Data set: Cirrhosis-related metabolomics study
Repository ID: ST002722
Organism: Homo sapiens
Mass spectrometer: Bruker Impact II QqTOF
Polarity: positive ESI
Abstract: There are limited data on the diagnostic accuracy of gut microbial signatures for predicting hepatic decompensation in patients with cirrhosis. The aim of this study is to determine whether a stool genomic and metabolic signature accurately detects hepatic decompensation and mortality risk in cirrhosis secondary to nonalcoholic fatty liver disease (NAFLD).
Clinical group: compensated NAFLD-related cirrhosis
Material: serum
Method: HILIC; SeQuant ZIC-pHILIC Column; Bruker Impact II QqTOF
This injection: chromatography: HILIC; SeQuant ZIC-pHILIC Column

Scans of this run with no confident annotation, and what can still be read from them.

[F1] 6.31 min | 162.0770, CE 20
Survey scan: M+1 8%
(82.0654, 9)[C5H8N+ loss of CH4O4]  (100.0760, 100)[C5H10NO+ loss of CH2O3]  (162.0769, 59)[precursor]
Result: Composition C6H12NO4+; not identified further.

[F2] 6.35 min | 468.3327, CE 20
(104.1074, 69)[C5H14NO+]  (184.0740, 100)[C5H15NO4P+]
Result: Ion formula probably C23H51NO4PS+. This scan alone may not settle the call.
Candidates, with the chance of each: CCCCCCCCCCCCCCCCSCCOP(=O)([O-])OCC[N+](C)(C)C as [M+H]+ 0.11; CCCCCCCCCCCCCCCSCCCOP(=O)(O)OCC[N+](C)(C)C as [M+H]+ 0.03; something else 0.86

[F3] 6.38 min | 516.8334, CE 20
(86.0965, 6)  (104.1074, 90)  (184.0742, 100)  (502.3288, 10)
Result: Small ions: 104.1074 C5H14NO+, 86.0965 C5H12N+.

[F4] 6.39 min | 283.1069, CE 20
(73.0284, 11)[C3H5O2+]  (151.0628, 100)[C6H7N4O+ loss of C5H8O4]
Result: C11H15N4O5+; most likely C11H14N4O5 as [M+H]+. No structure assigned. This scan alone may not settle the call.
Candidates for C11H14N4O5 [M+H]+, with the chance of each: 1-Methylinosine, Cn1cnc2c(ncn2C2OC(CO)C(O)C2O)c1=O 0.12; 6-O-methylinosine, COc1ncnc2c1ncn2C1OC(CO)C(O)C1O 0.08; something else 0.80

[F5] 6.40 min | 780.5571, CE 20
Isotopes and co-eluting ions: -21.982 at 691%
(184.0739, 100)  (496.3411, 13)[C24H51NO7P+]  (780.5522, 28)[precursor]
Result: Composition C42H80NNaO8P+; not identified further. Class: Glycerophospholipids. This ion alone may not settle the call.

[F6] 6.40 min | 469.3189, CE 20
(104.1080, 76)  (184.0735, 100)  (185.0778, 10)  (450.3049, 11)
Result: Ion formula probably C22H47NO7P+. The selected precursor is its M+1 isotope peak.

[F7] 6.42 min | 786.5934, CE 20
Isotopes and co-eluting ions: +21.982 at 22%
(184.0735, 100)[C5H15NO4P+]  (185.0774, 8)  (783.5715, 18)  (784.5860, 74)  (786.5984, 79)[precursor]
Result: Ion formula probably C44H85NO8P+. Class: Glycerophospholipids. This scan alone may not settle the call.

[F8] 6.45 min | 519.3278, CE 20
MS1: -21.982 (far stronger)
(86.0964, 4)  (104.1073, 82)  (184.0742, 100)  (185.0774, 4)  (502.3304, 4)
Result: Likely the lipid LPC 18:3 (C26H48NO7P, [M+H]+). The selected precursor is its M+1 isotope peak.

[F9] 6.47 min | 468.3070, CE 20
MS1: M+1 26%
(104.1077, 55)[C5H14NO+]  (184.0739, 81)[C5H15NO4P+]  (468.3096, 100)[precursor]
Result: Composition C22H47NO7P+; not identified further. Class: Glycerophospholipids.

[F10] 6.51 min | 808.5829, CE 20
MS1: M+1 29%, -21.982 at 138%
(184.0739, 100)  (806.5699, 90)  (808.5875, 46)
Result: Ion formula probably C44H84NNaO8P+. Class: Glycerophospholipids. This ion alone may not settle the call.

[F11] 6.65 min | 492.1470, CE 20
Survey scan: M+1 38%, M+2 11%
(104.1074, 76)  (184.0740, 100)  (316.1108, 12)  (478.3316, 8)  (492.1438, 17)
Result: Candidate ion formulas, none certain: C21H27NNaO11+ (score 0.25, explains 83%). Small ions: 104.1074 C5H14NO+.

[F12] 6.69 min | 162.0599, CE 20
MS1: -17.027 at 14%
(100.0756, 100)[C5H10NO+ loss of CH2OS]  (116.0530, 26)[C5H10NS+ loss of CH2O2]
Result: C6H12NO2S+; most likely C6H11NO2S as [M+H]+. No structure assigned. This scan alone may not settle the call.

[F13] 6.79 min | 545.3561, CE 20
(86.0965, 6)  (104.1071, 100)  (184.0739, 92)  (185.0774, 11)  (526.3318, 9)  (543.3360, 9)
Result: Small ions: 104.1071 C5H14NO+, 86.0965 C5H12N+.

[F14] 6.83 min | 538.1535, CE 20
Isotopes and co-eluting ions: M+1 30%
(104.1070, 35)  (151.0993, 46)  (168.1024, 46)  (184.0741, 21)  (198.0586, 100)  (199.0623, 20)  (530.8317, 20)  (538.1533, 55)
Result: Candidate ion formulas, none certain: C28H28NO8S+ (score 0.11, explains 90%). Small ions: 104.1070 C5H14NO+.

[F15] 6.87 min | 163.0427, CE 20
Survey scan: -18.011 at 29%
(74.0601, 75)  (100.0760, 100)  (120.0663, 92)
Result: Ion formula probably C6H11O3S+. This scan alone may not settle the call. Some main peaks are unassigned, so the spectrum may be mixed.
